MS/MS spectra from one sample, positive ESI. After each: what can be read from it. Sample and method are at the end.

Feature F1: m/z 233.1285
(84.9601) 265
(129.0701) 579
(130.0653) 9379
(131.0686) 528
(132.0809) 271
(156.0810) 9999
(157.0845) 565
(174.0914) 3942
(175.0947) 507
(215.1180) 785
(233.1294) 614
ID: Tentatively N-acetyl-l-tryptophanol, CC(=O)NC(CO)Cc1c[nH]c2ccccc12 (C13H16N2O2, [M+H]+). Likely class: Indoles and derivatives. (p = 0.62). Observed at 2.8 min.
Peak assignments: 129.0701 = C10H9+; 130.0653 = C9H8N+; 156.0810 = C11H10N+ (C2H7NO2 lost); 174.0914 = C11H12NO+ (C2H5NO lost); 215.1180 = C13H15N2O+ (H2O lost); 233.1294 = C13H17N2O2+ (precursor)
Structure candidates for C13H16N2O2 [M+H]+, most likely first: N-acetyl-l-tryptophanol, CC(=O)NC(CO)Cc1c[nH]c2ccccc12, p=0.62; other, p=0.38

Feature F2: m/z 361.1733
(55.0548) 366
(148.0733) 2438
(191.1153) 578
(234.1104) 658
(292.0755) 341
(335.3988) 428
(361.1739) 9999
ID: Tentative composition C17H26N2NaO5+. This scan alone may not settle the call. (p = 0.87). Observed at 2.9 min.
Peak assignments: 55.0548 = C4H7+; 148.0733 = C7H11NNaO+; 191.1153 = C9H16N2NaO+; 234.1104 = C11H17NNaO3+; 361.1739 = C17H26N2NaO5+ (precursor)

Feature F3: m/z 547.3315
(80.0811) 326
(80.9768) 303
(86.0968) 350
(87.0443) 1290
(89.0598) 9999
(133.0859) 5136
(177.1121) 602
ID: [M+H]+ of C24H50O13, probably dodecaethylene glycol, OCCOCCOCCOCCOCCOCCOCCOCCOCCOCCOCCOCCO. Likely class: Organooxygen compounds. (p = 0.84). Observed at 2.9 min.
Peak assignments: 87.0443 = C4H7O2+; 89.0598 = C4H9O2+ (*CCOCCO); 133.0859 = C6H13O3+ (*CCOCCOCCO); 177.1121 = C8H17O4+ (*CCOCCOCCOCCO)
Structure candidates for C24H50O13 [M+H]+, most likely first: dodecaethylene glycol, OCCOCCOCCOCCOCCOCCOCCOCCOCCOCCOCCOCCO, p=0.84; other, p=0.16

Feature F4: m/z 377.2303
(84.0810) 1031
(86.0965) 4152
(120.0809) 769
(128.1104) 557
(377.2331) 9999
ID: Tentative composition C17H34N3O4S+. The selected precursor is its M+1 isotope peak. (p = 0.61). Observed at 2.7 min.

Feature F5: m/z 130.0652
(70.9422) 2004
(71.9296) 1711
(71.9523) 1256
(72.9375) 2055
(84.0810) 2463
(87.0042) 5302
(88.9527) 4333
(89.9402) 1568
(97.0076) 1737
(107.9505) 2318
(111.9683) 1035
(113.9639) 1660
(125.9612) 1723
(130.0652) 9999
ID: Ion formula C9H8N+; adduct and structure open. This ion alone may not settle the call. Some main peaks are unassigned, so the spectrum may be mixed. Observed at 2.8 min.

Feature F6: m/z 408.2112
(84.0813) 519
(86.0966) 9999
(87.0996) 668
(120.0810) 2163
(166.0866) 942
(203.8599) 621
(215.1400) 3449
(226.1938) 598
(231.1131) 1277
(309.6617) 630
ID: [M+H]+ of C20H29N3O6; a weak lead is Ile-Glu-Phe, CCC(C)C(N)C(=O)NC(CCC(=O)O)C(=O)NC(Cc1ccccc1)C(=O)O or something close to it. (p = 0.52). Observed at 2.9 min.
Peak assignments: 84.0813 = C5H10N+; 86.0966 = C5H12N+; 120.0810 = C8H10N+; 166.0866 = C9H12NO2+; 215.1400 = C10H19N2O3+; 231.1131 = C13H15N2O2+
Structure candidates for C20H29N3O6 [M+H]+, most likely first: Ile-Glu-Phe, CCC(C)C(N)C(=O)NC(CCC(=O)O)C(=O)NC(Cc1ccccc1)C(=O)O, p=0.34; Leu-Glu-Phe, CC(C)CC(N)C(=O)NC(CCC(=O)O)C(=O)NC(Cc1ccccc1)C(=O)O, p=0.09; Glu-Ile-Phe, CCC(C)C(NC(=O)C(N)CCC(=O)O)C(=O)NC(Cc1ccccc1)C(=O)O, p=0.04; other, p=0.53

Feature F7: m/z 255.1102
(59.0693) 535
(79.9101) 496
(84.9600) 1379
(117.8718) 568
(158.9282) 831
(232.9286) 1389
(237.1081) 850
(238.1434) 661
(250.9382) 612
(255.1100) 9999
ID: Ion formula C13H16N2NaO2+; adduct and structure open. This ion alone may not settle the call. Observed at 2.8 min.

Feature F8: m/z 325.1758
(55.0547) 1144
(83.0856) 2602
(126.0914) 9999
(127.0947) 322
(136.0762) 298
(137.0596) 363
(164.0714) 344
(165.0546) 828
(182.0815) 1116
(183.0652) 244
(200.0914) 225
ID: Tentative composition C16H25N2O5+. (p = 0.58). Observed at 2.9 min.
Peak assignments: 55.0547 = C4H7+; 83.0856 = C6H11+; 126.0914 = C7H12NO+; 165.0546 = C9H9O3+; 182.0815 = C9H12NO3+

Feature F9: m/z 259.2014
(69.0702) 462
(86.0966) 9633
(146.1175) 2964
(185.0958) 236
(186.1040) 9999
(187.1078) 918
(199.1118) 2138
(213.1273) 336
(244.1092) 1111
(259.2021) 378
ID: Ion formula C13H27N2O3+; adduct and structure open. This scan alone may not settle the call. Observed at 3.1 min.

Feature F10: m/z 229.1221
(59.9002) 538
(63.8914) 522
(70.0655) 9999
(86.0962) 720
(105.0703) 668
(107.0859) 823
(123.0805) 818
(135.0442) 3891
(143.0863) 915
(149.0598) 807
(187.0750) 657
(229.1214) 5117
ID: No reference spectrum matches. No confident formula. By mass alone: 143.0863 C11H11+, 123.0805 C8H11O+, 107.0859 C8H11+, 105.0703 C8H9+, 86.0962 C5H12N+, 70.0655 C4H8N+. Observed at 3.0 min.

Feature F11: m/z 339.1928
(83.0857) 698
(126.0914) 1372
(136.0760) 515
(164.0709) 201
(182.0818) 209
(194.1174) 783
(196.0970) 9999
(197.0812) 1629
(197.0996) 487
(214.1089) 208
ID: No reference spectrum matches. No confident formula. By mass alone: 136.0760 C8H10NO+, 126.0914 C7H12NO+, 83.0857 C6H11+. Observed at 2.8 min.

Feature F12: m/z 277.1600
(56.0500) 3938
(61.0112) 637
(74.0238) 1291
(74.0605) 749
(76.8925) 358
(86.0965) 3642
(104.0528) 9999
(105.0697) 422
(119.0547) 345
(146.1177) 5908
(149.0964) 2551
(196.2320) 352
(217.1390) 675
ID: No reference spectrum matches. No confident formula. By mass alone: 146.1177 C7H16NO2+, 86.0965 C5H12N+, 74.0605 C3H8NO+, 74.0238 C2H4NO2+, 56.0500 C3H6N+. Observed at 3.0 min.

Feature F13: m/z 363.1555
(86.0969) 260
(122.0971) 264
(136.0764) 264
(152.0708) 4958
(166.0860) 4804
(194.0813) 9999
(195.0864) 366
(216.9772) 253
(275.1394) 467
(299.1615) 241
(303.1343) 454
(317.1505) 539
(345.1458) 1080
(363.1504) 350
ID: Tentative composition C18H23N2O6+. (p = 0.50). Observed at 2.9 min.
Peak assignments: 152.0708 = C8H10NO2+; 166.0860 = C9H12NO2+; 194.0813 = C10H12NO3+; 275.1394 = C15H19N2O3+ (C3H4O3 lost); 303.1343 = C16H19N2O4+ (C2H4O2 lost); 317.1505 = C17H21N2O4+ (CH2O2 lost); 345.1458 = C18H21N2O5+ (H2O lost)

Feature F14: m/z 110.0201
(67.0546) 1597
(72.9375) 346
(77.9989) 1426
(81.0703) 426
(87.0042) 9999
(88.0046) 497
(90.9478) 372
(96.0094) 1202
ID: Likely magnesium adduct ion: MgC2H4N3O+. This scan alone may not settle the call. (p = 0.90). Observed at 2.9 min.

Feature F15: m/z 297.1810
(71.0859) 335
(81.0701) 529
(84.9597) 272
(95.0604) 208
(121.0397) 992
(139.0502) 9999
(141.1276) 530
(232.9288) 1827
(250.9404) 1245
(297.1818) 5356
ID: Tentative composition C15H25N2O4+. The call may need more than this one scan. (p = 0.73). Observed at 2.8 min.
Peak assignments: 81.0701 = C6H9+; 121.0397 = C6H5N2O+; 139.0502 = C6H7N2O2+; 141.1276 = C9H17O+; 297.1818 = C15H25N2O4+ (precursor)

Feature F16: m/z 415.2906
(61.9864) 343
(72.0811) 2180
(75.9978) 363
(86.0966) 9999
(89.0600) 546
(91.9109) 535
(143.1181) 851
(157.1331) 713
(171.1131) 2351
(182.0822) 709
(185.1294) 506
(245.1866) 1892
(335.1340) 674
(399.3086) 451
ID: [M+H]+ of C20H38N4O5; a weak lead is CC(C)CC(NC(=O)C(CC(C)C)NC(=O)C(NC(=O)C(C)N)C(C)C)C(=O)O or something close to it. Likely class: Polypeptides. (p = 0.51). Observed at 3.0 min.
Peak assignments: 72.0811 = C4H10N+; 86.0966 = C5H12N+; 143.1181 = C7H15N2O+; 157.1331 = C8H17N2O+; 171.1131 = C8H15N2O2+; 182.0822 = C9H12NO3+; 185.1294 = C9H17N2O2+; 245.1866 = C12H25N2O3+

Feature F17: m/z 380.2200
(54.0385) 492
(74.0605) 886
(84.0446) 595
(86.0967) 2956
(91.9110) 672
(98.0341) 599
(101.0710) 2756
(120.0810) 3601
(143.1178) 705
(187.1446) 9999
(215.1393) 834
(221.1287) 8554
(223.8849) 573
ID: Likely formula C19H29N3O5 ([M+H]+, ion C19H30N3O5+). Likely class: Polypeptides. (p = 0.97). Observed at 3.0 min.
Peak assignments: 74.0605 = C3H8NO+; 84.0446 = C4H6NO+; 86.0967 = C5H12N+; 98.0341 = C3H4N3O+; 101.0710 = C4H9N2O+; 120.0810 = C8H10N+; 143.1178 = C7H15N2O+; 187.1446 = C9H19N2O2+; 215.1393 = C10H19N2O3+; 221.1287 = C12H17N2O2+
Structure candidates for C19H29N3O5 [M+H]+, most likely first: Thr-Phe-Ile, CCC(C)C(NC(=O)C(Cc1ccccc1)NC(=O)C(N)C(C)O)C(=O)O, p=0.16; Thr-Phe-Leu, CC(C)CC(NC(=O)C(Cc1ccccc1)NC(=O)C(N)C(C)O)C(=O)O, p=0.05; other, p=0.79

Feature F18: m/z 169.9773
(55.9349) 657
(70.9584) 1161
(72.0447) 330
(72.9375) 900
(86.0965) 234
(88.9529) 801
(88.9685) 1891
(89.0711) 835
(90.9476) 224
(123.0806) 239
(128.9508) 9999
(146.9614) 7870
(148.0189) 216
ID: Reads as inorganic or metal-containing ion. (p = 0.80). Observed at 3.0 min.

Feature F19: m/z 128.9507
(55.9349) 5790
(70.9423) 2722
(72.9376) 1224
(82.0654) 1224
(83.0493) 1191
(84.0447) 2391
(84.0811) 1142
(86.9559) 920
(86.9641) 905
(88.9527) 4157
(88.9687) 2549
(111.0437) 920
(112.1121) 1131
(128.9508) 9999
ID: Reads as inorganic or metal-containing ion. (p = 0.80). Observed at 2.8 min.

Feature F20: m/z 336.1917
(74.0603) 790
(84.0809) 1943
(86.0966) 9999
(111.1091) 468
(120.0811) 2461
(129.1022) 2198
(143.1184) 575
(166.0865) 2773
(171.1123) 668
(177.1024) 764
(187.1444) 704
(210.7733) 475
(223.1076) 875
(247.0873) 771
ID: [M+H]+ of C17H25N3O4; a weak lead is Ile-Gly-Phe, CCC(C)C(N)C(=O)NCC(=O)NC(Cc1ccccc1)C(=O)O or something close to it. Likely class: Polypeptides. (p = 0.58). Observed at 2.8 min.
Peak assignments: 74.0603 = C3H8NO+; 84.0809 = C5H10N+; 86.0966 = C5H12N+; 120.0811 = C8H10N+; 129.1022 = C6H13N2O+; 143.1184 = C7H15N2O+; 166.0865 = C9H12NO2+; 171.1123 = C8H15N2O2+; 177.1024 = C10H13N2O+; 187.1444 = C9H19N2O2+; 223.1076 = C11H15N2O3+
Structure candidates for C17H25N3O4 [M+H]+, most likely first: Ile-Gly-Phe, CCC(C)C(N)C(=O)NCC(=O)NC(Cc1ccccc1)C(=O)O, p=0.58; Leu-Gly-Phe, CC(C)CC(N)C(=O)NCC(=O)NC(Cc1ccccc1)C(=O)O, p=0.15; other, p=0.27

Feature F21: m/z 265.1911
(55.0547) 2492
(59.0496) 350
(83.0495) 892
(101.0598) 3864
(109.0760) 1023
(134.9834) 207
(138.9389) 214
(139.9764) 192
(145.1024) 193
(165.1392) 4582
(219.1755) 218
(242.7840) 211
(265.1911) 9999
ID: Tentative composition C15H25N2O2+. (p = 0.63). Observed at 3.0 min.
Peak assignments: 55.0547 = C4H7+; 59.0496 = C3H7O+; 83.0495 = C5H7O+; 101.0598 = C5H9O2+; 109.0760 = C6H9N2+; 165.1392 = C10H17N2+; 265.1911 = C15H25N2O2+ (precursor)

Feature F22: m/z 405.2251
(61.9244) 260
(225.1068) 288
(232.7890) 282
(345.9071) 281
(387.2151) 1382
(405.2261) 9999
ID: Likely formula C21H34O6 ([M+Na]+, ion C21H34NaO6+). (p = 0.80). Observed at 2.9 min.
Peak assignments: 387.2151 = C21H32NaO5+ (H2O lost); 405.2261 = C21H34NaO6+ (precursor)
Structure candidates for C21H34O6 [M+Na]+, most likely first: Stemphyloxin I, CCC(CO)C1C(C)(O)C(=O)C2CC(C)(O)CC(C)C2C1(C)C(=O)C=CO, p=0.35; Bicycloalternarene B, CC(=CCCC(C)(O)C1CC2=C(CCC(O)C2=O)O1)CCC(O)C(C)(C)O, p=0.04; other, p=0.61

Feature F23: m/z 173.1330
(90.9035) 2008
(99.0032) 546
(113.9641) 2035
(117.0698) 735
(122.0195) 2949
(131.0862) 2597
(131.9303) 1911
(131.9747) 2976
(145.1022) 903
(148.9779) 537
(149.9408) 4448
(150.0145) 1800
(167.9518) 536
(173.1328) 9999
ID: Tentative composition C13H17+. This scan alone may not settle the call. Some main peaks are unassigned, so the spectrum may be mixed. Observed at 2.9 min.

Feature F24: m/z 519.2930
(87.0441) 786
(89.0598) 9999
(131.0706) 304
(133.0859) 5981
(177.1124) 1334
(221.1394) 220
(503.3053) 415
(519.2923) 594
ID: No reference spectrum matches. Formula candidates: C22H48O11P+ (93% of fragment height); C27H44NaO8+ (93% of fragment height); C29H43O8+ (93% of fragment height). By mass alone: 133.0859 C6H13O3+, 89.0598 C4H9O2+, 87.0441 C4H7O2+. Observed at 2.8 min.

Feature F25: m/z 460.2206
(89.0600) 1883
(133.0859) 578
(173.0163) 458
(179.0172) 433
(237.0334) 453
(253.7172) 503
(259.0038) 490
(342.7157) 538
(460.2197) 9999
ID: Likely formula C25H31N3O4 ([M+Na]+, ion C25H31N3NaO4+). This scan alone may not settle the call. (p = 0.71). Observed at 3.0 min.

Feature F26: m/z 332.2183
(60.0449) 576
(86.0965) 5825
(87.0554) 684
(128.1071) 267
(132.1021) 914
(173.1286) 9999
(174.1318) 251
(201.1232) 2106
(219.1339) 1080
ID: [M+H]+ of C15H29N3O5; a weak lead is Ser-Ile-Leu, CCC(C)C(NC(=O)C(N)CO)C(=O)NC(CC(C)C)C(=O)O or something close to it. (p = 0.51). Observed at 2.7 min.
Peak assignments: 60.0449 = C2H6NO+; 86.0965 = C5H12N+; 87.0554 = C3H7N2O+; 132.1021 = C6H14NO2+; 173.1286 = C8H17N2O2+; 201.1232 = C9H17N2O3+; 219.1339 = C9H19N2O4+
Structure candidates for C15H29N3O5 [M+H]+, most likely first: Ser-Ile-Ile, CCC(C)C(NC(=O)C(NC(=O)C(N)CO)C(C)CC)C(=O)O, p=0.16; Ser-Ile-Leu, CCC(C)C(NC(=O)C(N)CO)C(=O)NC(CC(C)C)C(=O)O, p=0.10; Ser-Leu-Leu, CC(C)CC(NC(=O)C(CC(C)C)NC(=O)C(N)CO)C(=O)O, p=0.04; Ser-Leu-Ile, CCC(C)C(NC(=O)C(CC(C)C)NC(=O)C(N)CO)C(=O)O, p=0.04; other, p=0.66

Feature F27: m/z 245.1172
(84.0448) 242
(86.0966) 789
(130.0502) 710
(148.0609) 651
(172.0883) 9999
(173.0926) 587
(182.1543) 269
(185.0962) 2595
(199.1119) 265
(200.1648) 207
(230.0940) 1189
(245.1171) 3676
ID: Likely formula C15H16O3 ([M+H]+, ion C15H17O3+). This scan alone may not settle the call. (p = 0.79). Observed at 2.8 min.
Peak assignments: 172.0883 = C12H12O+•; 185.0962 = C13H13O+ (C2H4O2 lost); 230.0940 = C14H14O3+•; 245.1171 = C15H17O3+ (precursor)
Structure candidates, most likely first: 1-(6,7-dimethoxy-8-methylnaphthalen-2-yl)ethanone, COc1cc2ccc(C(C)=O)cc2c(C)c1OC as [M+H]+, p=0.08; 4-(3,4-dimethoxyphenyl)-2,6-dimethylpyrylium, COc1ccc(-c2cc(C)[o+]c(C)c2)cc1OC as [M]+, p=0.05; 1-(5,8-dimethoxy-6-methylnaphthalen-2-yl)ethanone, COc1cc(C)c(OC)c2ccc(C(C)=O)cc12 as [M+H]+, p=0.03; other, p=0.84

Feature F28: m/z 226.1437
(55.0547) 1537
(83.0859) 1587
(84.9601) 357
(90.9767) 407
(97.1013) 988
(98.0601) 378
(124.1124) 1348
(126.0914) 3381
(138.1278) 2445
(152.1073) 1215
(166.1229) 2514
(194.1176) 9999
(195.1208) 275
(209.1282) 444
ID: Likely formula C12H19NO3 ([M+H]+, ion C12H20NO3+). (p = 0.88). Observed at 2.7 min.
Peak assignments: 55.0547 = C4H7+; 83.0859 = C6H11+; 97.1013 = C7H13+; 124.1124 = C8H14N+; 126.0914 = C7H12NO+; 138.1278 = C9H16N+ (C3H4O3 lost); 152.1073 = C9H14NO+ (C3H6O2 lost); 166.1229 = C10H16NO+ (C2H4O2 lost); 194.1176 = C11H16NO2+ (CH4O lost)

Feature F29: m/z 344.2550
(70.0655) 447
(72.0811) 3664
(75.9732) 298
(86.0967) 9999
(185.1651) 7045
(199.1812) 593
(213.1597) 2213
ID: [M+H]+ of C17H33N3O4; a weak lead is Val-Leu-Ile, CCC(C)C(NC(=O)C(CC(C)C)NC(=O)C(N)C(C)C)C(=O)O or something close to it. Likely class: Polypeptides. (p = 0.52). Observed at 2.8 min.
Peak assignments: 70.0655 = C4H8N+; 72.0811 = C4H10N+; 86.0967 = C5H12N+; 185.1651 = C10H21N2O+; 199.1812 = C11H23N2O+; 213.1597 = C11H21N2O2+
Structure candidates for C17H33N3O4 [M+H]+, most likely first: Val-Ile-Ile, CCC(C)C(NC(=O)C(NC(=O)C(N)C(C)C)C(C)CC)C(=O)O, p=0.06; Val-Ile-Leu, CCC(C)C(NC(=O)C(N)C(C)C)C(=O)NC(CC(C)C)C(=O)O, p=0.04; Val-Leu-Ile, CCC(C)C(NC(=O)C(CC(C)C)NC(=O)C(N)C(C)C)C(=O)O, p=0.03; other, p=0.87

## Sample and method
Sample origin: Rattus norvegicus
Instrument: Q Exactive
Preparation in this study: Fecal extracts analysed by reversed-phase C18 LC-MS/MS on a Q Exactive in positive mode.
Run details: treatment: prebiotic diet; material: feces; setting: normal light-dark cycle
Data set: ONR Primary - Rat - fecal
Tags: ONR, Stool, metabolomics, sleep, GNPS
